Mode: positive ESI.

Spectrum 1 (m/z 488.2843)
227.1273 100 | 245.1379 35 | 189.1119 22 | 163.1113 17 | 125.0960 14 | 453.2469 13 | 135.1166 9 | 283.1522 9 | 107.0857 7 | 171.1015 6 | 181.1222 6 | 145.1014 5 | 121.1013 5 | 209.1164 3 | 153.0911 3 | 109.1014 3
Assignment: Fragments with one fitting formula: 171.1015 C9H15O3+, 163.1113 C11H15O+, 135.1166 C10H15+, 125.0960 C8H13O+, 107.0857 C8H11+. RT 257 s.

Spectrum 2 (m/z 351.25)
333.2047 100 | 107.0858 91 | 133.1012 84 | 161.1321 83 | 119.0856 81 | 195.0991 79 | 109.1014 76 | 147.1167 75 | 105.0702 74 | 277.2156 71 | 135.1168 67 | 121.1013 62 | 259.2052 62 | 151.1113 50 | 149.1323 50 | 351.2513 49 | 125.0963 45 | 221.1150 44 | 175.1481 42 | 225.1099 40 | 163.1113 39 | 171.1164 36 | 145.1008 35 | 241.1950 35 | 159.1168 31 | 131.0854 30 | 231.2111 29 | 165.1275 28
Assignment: Fragments with one fitting formula: 151.1113 C10H15O+, 149.1323 C11H17+, 147.1167 C11H15+, 145.1008 C11H13+, 135.1168 C10H15+, 133.1012 C10H13+, 131.0854 C10H11+, 125.0963 C8H13O+, 119.0856 C9H11+, 109.1014 C8H13+, 107.0858 C8H11+, 105.0702 C8H9+. RT 259 s.

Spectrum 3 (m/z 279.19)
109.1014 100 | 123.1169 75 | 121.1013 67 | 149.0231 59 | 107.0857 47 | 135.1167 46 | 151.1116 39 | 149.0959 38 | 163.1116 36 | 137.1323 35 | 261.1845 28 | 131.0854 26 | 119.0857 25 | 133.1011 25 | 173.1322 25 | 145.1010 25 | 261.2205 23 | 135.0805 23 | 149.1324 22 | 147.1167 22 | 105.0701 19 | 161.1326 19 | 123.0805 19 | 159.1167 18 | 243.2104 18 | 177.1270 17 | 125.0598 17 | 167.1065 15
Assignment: Fragments with one fitting formula: 173.1322 C13H17+, 161.1326 C12H17+, 159.1167 C12H15+, 149.1324 C11H17+, 147.1167 C11H15+, 145.1010 C11H13+, 137.1323 C10H17+, 135.1167 C10H15+, 133.1011 C10H13+, 131.0854 C10H11+, 123.1169 C9H15+, 119.0857 C9H11+, 109.1014 C8H13+, 107.0857 C8H11+, 105.0701 C8H9+. RT 260 s.

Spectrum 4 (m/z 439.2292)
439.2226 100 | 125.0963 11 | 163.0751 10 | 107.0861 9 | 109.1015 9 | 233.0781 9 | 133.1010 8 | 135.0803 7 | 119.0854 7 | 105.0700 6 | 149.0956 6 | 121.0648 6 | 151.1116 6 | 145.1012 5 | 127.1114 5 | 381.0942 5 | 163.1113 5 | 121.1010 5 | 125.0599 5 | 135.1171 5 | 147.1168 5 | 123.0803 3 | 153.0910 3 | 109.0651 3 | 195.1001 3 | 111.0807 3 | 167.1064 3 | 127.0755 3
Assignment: Fragments with one fitting formula: 163.1113 C11H15O+, 153.0910 C9H13O2+, 151.1116 C10H15O+, 149.0956 C10H13O+, 147.1168 C11H15+, 145.1012 C11H13+, 135.1171 C10H15+, 135.0803 C9H11O+, 133.1010 C10H13+, 127.1114 C8H15O+, 127.0755 C7H11O2+, 125.0963 C8H13O+, 125.0599 C7H9O2+, 123.0803 C8H11O+, 121.0648 C8H9O+, 119.0854 C9H11+, 111.0807 C7H11O+, 109.1015 C8H13+, 109.0651 C7H9O+, 107.0861 C8H11+, 105.0700 C8H9+. RT 258 s.

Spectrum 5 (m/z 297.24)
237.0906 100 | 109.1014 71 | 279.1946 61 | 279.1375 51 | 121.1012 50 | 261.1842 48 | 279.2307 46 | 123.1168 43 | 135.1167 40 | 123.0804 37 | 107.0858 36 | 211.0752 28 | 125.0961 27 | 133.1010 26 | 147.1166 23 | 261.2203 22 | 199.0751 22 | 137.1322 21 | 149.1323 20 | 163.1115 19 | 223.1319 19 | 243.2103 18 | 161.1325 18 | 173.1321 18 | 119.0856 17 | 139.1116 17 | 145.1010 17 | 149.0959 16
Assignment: Unassigned. RT 261 s.

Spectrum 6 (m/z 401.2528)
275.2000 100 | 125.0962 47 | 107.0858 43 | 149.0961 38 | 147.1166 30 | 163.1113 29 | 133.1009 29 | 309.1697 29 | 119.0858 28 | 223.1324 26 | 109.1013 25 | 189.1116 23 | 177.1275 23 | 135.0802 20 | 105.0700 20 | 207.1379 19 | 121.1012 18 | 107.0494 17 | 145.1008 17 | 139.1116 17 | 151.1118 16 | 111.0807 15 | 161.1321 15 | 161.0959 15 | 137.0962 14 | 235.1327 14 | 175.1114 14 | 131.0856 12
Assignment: Fragments with one fitting formula: 163.1113 C11H15O+, 161.1321 C12H17+, 151.1118 C10H15O+, 149.0961 C10H13O+, 147.1166 C11H15+, 145.1008 C11H13+, 139.1116 C9H15O+, 137.0962 C9H13O+, 135.0802 C9H11O+, 133.1009 C10H13+, 131.0856 C10H11+, 125.0962 C8H13O+, 119.0858 C9H11+, 111.0807 C7H11O+, 109.1013 C8H13+, 107.0858 C8H11+, 107.0494 C7H7O+, 105.0700 C8H9+. RT 261 s.

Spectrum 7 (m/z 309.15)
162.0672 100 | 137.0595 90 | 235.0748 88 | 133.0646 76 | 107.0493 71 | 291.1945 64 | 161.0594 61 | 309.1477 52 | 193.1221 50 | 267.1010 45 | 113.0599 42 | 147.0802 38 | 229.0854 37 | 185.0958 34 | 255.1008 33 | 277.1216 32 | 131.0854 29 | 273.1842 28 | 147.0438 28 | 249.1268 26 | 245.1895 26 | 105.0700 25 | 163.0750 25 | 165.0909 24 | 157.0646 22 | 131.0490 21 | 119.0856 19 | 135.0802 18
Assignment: Fragments with one fitting formula: 135.0802 C9H11O+, 131.0854 C10H11+, 119.0856 C9H11+, 113.0599 C6H9O2+, 107.0493 C7H7O+, 105.0700 C8H9+. RT 259 s.

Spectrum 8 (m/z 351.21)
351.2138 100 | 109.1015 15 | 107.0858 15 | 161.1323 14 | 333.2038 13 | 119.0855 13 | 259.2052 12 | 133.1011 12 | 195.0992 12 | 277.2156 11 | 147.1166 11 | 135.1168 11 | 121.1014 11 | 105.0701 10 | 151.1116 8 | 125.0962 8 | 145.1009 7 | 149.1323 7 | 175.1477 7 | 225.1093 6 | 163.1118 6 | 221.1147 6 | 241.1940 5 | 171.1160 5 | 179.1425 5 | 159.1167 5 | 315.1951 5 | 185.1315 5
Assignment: Fragments with one fitting formula: 171.1160 C13H15+, 163.1118 C11H15O+, 161.1323 C12H17+, 159.1167 C12H15+, 151.1116 C10H15O+, 149.1323 C11H17+, 147.1166 C11H15+, 145.1009 C11H13+, 135.1168 C10H15+, 133.1011 C10H13+, 125.0962 C8H13O+, 119.0855 C9H11+, 109.1015 C8H13+, 107.0858 C8H11+, 105.0701 C8H9+. RT 259 s.

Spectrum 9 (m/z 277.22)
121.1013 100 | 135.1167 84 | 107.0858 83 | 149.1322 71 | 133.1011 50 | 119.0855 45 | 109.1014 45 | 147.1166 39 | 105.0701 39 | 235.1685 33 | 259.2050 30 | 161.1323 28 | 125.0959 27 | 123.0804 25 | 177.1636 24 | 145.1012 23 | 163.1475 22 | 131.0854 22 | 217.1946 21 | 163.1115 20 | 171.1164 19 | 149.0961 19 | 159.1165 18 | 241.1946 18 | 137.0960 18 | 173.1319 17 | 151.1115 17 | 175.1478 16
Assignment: Unknown. RT 260 s.

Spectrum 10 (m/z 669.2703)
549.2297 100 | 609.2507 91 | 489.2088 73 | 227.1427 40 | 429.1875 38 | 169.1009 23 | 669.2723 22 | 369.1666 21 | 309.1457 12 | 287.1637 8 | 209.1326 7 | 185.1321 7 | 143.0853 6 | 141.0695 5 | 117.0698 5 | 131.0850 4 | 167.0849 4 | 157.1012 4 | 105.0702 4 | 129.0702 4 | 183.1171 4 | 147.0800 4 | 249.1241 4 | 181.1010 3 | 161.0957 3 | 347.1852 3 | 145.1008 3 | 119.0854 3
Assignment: Fragments with one fitting formula: 169.1009 C13H13+, 143.0853 C11H11+. RT 257 s.

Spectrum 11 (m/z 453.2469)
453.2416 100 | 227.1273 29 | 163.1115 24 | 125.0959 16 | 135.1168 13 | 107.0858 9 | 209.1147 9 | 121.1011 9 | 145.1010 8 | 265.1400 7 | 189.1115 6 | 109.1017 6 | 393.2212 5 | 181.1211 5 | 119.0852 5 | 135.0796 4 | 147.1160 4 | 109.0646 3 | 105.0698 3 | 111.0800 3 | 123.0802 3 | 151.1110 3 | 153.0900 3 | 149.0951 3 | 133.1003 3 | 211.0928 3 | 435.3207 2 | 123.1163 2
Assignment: The ion at 227.1273 would be the monomer if this is a proton-bound dimer. Fragments with one fitting formula: 163.1115 C11H15O+, 145.1010 C11H13+, 135.1168 C10H15+, 125.0959 C8H13O+, 123.1163 C9H15+, 123.0802 C8H11O+, 119.0852 C9H11+, 111.0800 C7H11O+, 109.1017 C8H13+, 109.0646 C7H9O+, 107.0858 C8H11+, 105.0698 C8H9+. RT 257 s.

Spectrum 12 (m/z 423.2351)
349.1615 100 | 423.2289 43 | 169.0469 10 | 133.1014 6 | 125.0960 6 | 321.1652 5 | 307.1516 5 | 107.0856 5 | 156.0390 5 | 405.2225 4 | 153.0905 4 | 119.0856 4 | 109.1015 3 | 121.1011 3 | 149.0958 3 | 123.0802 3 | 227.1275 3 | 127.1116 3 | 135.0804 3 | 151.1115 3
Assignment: Fragments with one fitting formula: 133.1014 C10H13+, 125.0960 C8H13O+. RT 262 s.

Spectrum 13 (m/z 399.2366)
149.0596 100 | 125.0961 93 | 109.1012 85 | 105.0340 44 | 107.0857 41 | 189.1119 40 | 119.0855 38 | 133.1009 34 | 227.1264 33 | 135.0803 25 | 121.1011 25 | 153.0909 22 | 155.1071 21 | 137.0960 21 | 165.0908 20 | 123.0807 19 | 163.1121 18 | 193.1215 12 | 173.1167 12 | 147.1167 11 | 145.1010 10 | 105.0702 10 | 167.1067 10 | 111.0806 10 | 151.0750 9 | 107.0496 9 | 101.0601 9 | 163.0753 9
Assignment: Fragments with one fitting formula: 167.1067 C10H15O2+, 163.1121 C11H15O+, 155.1071 C9H15O2+, 147.1167 C11H15+, 145.1010 C11H13+, 137.0960 C9H13O+, 135.0803 C9H11O+, 133.1009 C10H13+, 125.0961 C8H13O+, 123.0807 C8H11O+, 119.0855 C9H11+, 111.0806 C7H11O+, 109.1012 C8H13+, 107.0857 C8H11+, 107.0496 C7H7O+, 105.0702 C8H9+, 101.0601 C5H9O2+. RT 258 s.

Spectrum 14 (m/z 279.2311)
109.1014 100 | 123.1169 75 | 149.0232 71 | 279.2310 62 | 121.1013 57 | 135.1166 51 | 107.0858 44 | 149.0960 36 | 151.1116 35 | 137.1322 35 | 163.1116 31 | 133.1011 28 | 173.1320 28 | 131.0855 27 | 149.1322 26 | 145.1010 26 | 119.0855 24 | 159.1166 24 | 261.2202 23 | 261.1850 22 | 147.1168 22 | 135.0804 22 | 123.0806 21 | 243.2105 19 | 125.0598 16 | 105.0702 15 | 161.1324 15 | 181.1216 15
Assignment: Fragments with one fitting formula: 163.1116 C11H15O+, 161.1324 C12H17+, 151.1116 C10H15O+, 149.1322 C11H17+, 149.0960 C10H13O+, 147.1168 C11H15+, 137.1322 C10H17+, 135.1166 C10H15+, 135.0804 C9H11O+, 133.1011 C10H13+, 125.0598 C7H9O2+, 123.1169 C9H15+, 123.0806 C8H11O+, 119.0855 C9H11+, 109.1014 C8H13+, 107.0858 C8H11+, 105.0702 C8H9+. RT 260 s.

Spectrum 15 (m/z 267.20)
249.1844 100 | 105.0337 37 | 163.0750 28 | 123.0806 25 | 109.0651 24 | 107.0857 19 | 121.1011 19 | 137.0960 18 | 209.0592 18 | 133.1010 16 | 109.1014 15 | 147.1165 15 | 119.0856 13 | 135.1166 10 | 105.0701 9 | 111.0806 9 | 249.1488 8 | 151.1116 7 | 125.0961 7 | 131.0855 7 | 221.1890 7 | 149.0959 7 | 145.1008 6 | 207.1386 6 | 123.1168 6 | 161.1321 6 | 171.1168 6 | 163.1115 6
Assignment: Not annotated. RT 262 s.

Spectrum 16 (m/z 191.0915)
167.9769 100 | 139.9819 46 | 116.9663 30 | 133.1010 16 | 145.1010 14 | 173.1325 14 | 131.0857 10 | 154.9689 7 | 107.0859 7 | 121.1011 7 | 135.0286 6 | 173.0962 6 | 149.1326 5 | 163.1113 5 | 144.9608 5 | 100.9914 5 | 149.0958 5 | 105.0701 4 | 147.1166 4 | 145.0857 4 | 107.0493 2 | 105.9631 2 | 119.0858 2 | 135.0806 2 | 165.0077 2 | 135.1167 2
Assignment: No confident match or formula. RT 258 s.

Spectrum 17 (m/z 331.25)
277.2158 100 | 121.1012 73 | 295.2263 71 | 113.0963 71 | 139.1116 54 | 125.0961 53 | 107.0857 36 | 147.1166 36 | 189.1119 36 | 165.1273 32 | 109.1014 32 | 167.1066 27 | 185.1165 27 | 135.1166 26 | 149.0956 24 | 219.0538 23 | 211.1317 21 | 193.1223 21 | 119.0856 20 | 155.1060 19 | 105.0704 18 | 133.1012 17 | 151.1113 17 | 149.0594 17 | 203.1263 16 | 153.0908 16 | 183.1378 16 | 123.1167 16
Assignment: Fragments with one fitting formula: 139.1116 C9H15O+, 125.0961 C8H13O+, 123.1167 C9H15+, 119.0856 C9H11+, 113.0963 C7H13O+, 109.1014 C8H13+, 107.0857 C8H11+, 105.0704 C8H9+. RT 262 s.

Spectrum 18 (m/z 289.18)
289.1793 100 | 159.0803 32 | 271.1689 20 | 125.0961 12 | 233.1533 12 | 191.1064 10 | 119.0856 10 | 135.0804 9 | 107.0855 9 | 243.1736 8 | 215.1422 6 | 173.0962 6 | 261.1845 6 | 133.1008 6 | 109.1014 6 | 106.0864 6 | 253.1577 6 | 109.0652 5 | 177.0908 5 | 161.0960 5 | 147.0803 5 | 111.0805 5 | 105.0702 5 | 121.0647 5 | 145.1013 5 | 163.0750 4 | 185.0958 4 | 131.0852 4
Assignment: Fragments with one fitting formula: 145.1013 C11H13+, 135.0804 C9H11O+, 133.1008 C10H13+, 131.0852 C10H11+, 125.0961 C8H13O+, 121.0647 C8H9O+, 119.0856 C9H11+, 111.0805 C7H11O+, 109.1014 C8H13+, 109.0652 C7H9O+, 107.0855 C8H11+, 105.0702 C8H9+. RT 261 s.

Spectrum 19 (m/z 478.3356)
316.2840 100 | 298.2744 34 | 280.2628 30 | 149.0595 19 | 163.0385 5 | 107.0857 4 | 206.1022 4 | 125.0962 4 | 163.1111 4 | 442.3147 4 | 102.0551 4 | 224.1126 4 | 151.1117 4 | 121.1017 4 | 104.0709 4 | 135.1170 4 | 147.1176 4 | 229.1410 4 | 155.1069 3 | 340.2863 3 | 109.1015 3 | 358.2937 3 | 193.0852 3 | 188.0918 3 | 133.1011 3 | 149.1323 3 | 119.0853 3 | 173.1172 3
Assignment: Not annotated. RT 257 s.

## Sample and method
Organisms in the study include: Homo sapiens, Felis catus
MS platform: qExactive
Sample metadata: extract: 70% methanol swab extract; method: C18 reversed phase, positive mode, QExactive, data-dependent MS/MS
Study: Fermentation Festival Samples GNPS
Accession: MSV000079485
